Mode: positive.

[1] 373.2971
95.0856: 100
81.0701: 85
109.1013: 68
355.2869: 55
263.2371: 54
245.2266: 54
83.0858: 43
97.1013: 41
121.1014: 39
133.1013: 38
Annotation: Tentatively the lipid MG 18:1;O (C21H40O5, [M+H]+). Estimated probability 0.68. Retention time: 6.3 min.
Peak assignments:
  263.2371 C18H31O+ (C3H10O4 lost)
  245.2266 C18H29+ (C3H12O5 lost)
  133.1013 C10H13+
  109.1013 C8H13+
  97.1013 C7H13+
  95.0856 C7H11+
  83.0858 C6H11+
  81.0701 C6H9+

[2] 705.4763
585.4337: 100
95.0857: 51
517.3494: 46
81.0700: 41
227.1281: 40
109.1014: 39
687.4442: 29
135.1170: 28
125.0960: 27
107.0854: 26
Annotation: C35H70NaO12+; most likely C35H70O12 as [M+Na]+. No structure assigned. Another ion of the same compound would help confirm this. Estimated probability 0.73. Retention time: 7.4 min.
Peak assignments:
  585.4337 C31H62NaO8+ (C4H8O4 lost)
  227.1281 C12H19O4+
  135.1170 C10H15+
  109.1014 C8H13+
  107.0854 C8H11+
  95.0857 C7H11+
  81.0700 C6H9+

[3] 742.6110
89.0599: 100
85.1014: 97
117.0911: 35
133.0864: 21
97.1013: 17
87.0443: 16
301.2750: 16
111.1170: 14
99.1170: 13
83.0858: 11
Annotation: Small ions: 133.0864 C6H13O3+, 117.0911 C6H13O2+, 111.1170 C8H15+, 99.1170 C7H15+, 97.1013 C7H13+, 89.0599 C4H9O2+, 87.0443 C4H7O2+, 85.1014 C6H13+, 83.0858 C6H11+. Often a marker: 133.0864 (polyethylene glycol unit), 89.0599 (polyethylene glycol unit); isomers are possible. Retention time: 8.2 min.

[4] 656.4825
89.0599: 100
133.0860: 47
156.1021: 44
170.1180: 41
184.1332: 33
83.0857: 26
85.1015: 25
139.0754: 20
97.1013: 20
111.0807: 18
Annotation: Small ions: 170.1180 C9H16NO2+, 156.1021 C8H14NO2+, 111.0807 C7H11O+, 97.1013 C7H13+, 89.0599 C4H9O2+, 85.1015 C6H13+, 83.0857 C6H11+. Often a marker: 89.0599 (polyethylene glycol unit); isomers are possible. Retention time: 7.8 min.

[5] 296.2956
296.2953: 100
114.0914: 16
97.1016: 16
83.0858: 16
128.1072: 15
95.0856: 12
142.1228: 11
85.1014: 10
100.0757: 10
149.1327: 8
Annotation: C19H38NO+; most likely C19H37NO as [M+H]+. No structure assigned. Estimated probability 0.77. Retention time: 7.4 min.
Peak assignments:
  296.2953 C19H38NO+ (precursor)
  149.1327 C11H17+ (C8H21NO lost)
  142.1228 C8H16NO+ (C11H22 lost)
  128.1072 C7H14NO+ (C12H24 lost)
  114.0914 C6H12NO+ (C13H26 lost)
  100.0757 C5H10NO+ (C14H28 lost)
  97.1016 C7H13+ (C12H25NO lost)
  95.0856 C7H11+
  85.1014 C6H13+
  83.0858 C6H11+

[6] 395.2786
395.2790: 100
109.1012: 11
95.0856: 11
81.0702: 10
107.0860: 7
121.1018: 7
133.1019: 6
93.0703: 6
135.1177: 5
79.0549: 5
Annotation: Tentatively the lipid MG 18:1;O (C21H40O5, [M+Na]+). Another ion of the same compound would help confirm this. Estimated probability 0.61. Retention time: 6.4 min.
Peak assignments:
  395.2790 C21H40NaO5+ (precursor)
  135.1177 C10H15+
  133.1019 C10H13+
  109.1012 C8H13+
  107.0860 C8H11+
  95.0856 C7H11+
  93.0703 C7H9+
  81.0702 C6H9+
  79.0549 C6H7+

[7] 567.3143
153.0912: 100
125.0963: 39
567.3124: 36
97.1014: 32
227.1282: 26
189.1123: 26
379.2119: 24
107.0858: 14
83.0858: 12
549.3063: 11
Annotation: Tentative formulas, best first: C28H48NaO10+ (score 0.53, explains 100%). Top candidate: [M+Na]+ of C28H48O10. If C28H48NaO10+: fragment formulas: 549.3063 C28H46NaO9+, 379.2119 C21H31O6+, 227.1282 C12H19O4+, 189.1123 C9H17O4+, 153.0912 C9H13O2+, 107.0858 C8H11+, 97.1014 C7H13+, 83.0858 C6H11+. Retention time: 5.2 min.

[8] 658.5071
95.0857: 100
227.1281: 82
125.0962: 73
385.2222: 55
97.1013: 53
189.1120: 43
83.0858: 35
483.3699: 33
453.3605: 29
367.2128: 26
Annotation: Tentative formulas, best first: C40H68NO6+ (score 0.39, explains 93%). Small ions: 97.1013 C7H13+, 95.0857 C7H11+, 83.0858 C6H11+. Retention time: 8.3 min.

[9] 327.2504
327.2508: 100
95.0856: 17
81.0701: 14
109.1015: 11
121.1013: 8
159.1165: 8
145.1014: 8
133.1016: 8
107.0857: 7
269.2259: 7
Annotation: C17H36NaO4+; most likely C17H36O4 as [M+Na]+. No structure assigned. Another ion of the same compound would help confirm this. Estimated probability 0.74. Retention time: 6.3 min.
Peak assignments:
  327.2508 C17H36NaO4+ (precursor)
  133.1016 C10H13+ (C7H23NaO4 lost)
  109.1015 C8H13+
  107.0857 C8H11+
  95.0856 C7H11+
  81.0701 C6H9+

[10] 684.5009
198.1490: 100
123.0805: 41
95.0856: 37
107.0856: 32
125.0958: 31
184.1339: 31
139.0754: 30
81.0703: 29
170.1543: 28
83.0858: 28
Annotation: Tentative formulas, best first: C45H66NO4+ (score 0.41, explains 100%). Small ions: 170.1543 C10H20NO+, 107.0856 C8H11+, 95.0856 C7H11+, 83.0858 C6H11+, 81.0703 C6H9+. Retention time: 8.2 min.

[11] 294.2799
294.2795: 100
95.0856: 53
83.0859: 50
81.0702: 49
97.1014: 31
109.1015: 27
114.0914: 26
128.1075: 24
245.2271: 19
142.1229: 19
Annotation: Tentatively the lipid FA 18:2 amide of methylamine (C19H35NO, [M+H]+). Estimated probability 0.69. Retention time: 7.0 min.
Peak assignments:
  294.2795 C19H36NO+ (precursor)
  245.2271 C18H29+ (CH7NO lost)
  142.1229 C8H16NO+ (C11H20 lost)
  128.1075 C7H14NO+ (C12H22 lost)
  114.0914 C6H12NO+ (C13H24 lost)
  109.1015 C8H13+ (C11H23NO lost)
  97.1014 C7H13+ (C12H23NO lost)
  95.0856 C7H11+ (C12H25NO lost)
  83.0859 C6H11+
  81.0702 C6H9+

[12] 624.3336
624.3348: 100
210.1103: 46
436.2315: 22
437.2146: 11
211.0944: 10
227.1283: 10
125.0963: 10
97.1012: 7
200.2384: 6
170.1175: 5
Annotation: C30H51NNaO11+; most likely C30H51NO11 as [M+Na]+. No structure assigned. Estimated probability 0.79. Retention time: 4.9 min.
Peak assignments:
  624.3348 C30H51NNaO11+ (precursor)
  437.2146 C21H34NaO8+ (C9H17NO3 lost)
  227.1283 C12H19O4+
  211.0944 C9H16NaO4+
  210.1103 C9H17NNaO3+
  200.2384 C13H30N+
  170.1175 C9H16NO2+
  97.1012 C7H13+

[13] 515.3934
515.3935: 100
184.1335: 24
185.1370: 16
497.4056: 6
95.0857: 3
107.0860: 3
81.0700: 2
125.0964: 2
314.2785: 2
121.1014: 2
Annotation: The ion is C27H56NaO7+. Another ion of the same compound would help confirm this. Retention time: 7.6 min.

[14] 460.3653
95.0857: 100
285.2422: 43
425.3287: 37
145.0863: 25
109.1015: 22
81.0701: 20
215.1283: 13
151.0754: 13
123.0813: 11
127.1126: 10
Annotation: Tentative formulas, best first: C25H50NO6+ (score 0.60, explains 96%). If C25H50NO6+: assigned ions: 425.3287 C25H45O5+, 285.2422 C17H33O3+, 215.1283 C11H19O4+, 151.0754 C9H11O2+, 145.0863 C7H13O3+, 127.1126 C8H15O+, 109.1015 C8H13+, 95.0857 C7H11+, 81.0701 C6H9+. Mass differences fit H2O + NH3 to 425.3287. Retention time: 7.4 min.

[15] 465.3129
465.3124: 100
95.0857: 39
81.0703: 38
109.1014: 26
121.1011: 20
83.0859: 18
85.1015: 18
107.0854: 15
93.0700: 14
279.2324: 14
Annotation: Tentative formulas, best first: C29H41N2O3+ (score 0.27, explains 93%); C27H46O4P+ (score 0.12, explains 93%). Small ions: 109.1014 C8H13+, 107.0854 C8H11+, 95.0857 C7H11+, 93.0700 C7H9+, 85.1015 C6H13+, 83.0859 C6H11+, 81.0703 C6H9+. Retention time: 7.7 min.

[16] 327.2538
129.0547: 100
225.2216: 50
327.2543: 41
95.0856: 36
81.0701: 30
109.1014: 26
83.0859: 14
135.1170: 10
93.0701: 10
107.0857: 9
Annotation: Tentatively the lipid MG 16:2 (C19H34O4, [M+H]+). Estimated probability 0.61. Retention time: 6.0 min.
Peak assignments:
  327.2543 C19H35O4+ (precursor)
  225.2216 C15H29O+ (C4H6O3 lost)
  135.1170 C10H15+ (C9H20O4 lost)
  129.0547 C6H9O3+ (C13H26O lost)
  109.1014 C8H13+
  107.0857 C8H11+
  95.0856 C7H11+
  93.0701 C7H9+
  83.0859 C6H11+
  81.0701 C6H9+

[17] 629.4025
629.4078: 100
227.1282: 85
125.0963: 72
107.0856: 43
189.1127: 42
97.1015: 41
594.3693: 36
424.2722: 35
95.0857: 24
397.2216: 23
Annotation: Tentative formulas, best first: C32H57N2O10+ (score 0.32, explains 94%). Small ions: 107.0856 C8H11+, 97.1015 C7H13+, 95.0857 C7H11+. Retention time: 5.9 min.

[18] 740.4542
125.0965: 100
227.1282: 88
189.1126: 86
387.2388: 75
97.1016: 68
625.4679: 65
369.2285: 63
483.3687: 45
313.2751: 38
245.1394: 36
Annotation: Tentative formulas, best first: C46H62NO7+ (score 0.24, explains 94%); C39H67NO10P+ (score 0.10, explains 100%); C37H67NNaO12+ (score 0.08, explains 100%). Small ions: 97.1016 C7H13+. Retention time: 8.5 min.

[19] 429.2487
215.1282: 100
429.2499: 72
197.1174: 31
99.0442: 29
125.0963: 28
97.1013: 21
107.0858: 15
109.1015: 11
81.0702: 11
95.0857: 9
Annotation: Tentative composition C22H37O8+. Estimated probability 0.77. Retention time: 5.8 min.
Peak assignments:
  429.2499 C22H37O8+ (precursor)
  215.1282 C11H19O4+
  197.1174 C11H17O3+
  109.1015 C8H13+
  107.0858 C8H11+
  99.0442 C5H7O2+
  97.1013 C7H13+
  95.0857 C7H11+
  81.0702 C6H9+

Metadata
Study organism: Homo sapiens
Instrument: Q Exactive
Run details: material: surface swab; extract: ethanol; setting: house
Study: Homechem LCMS data
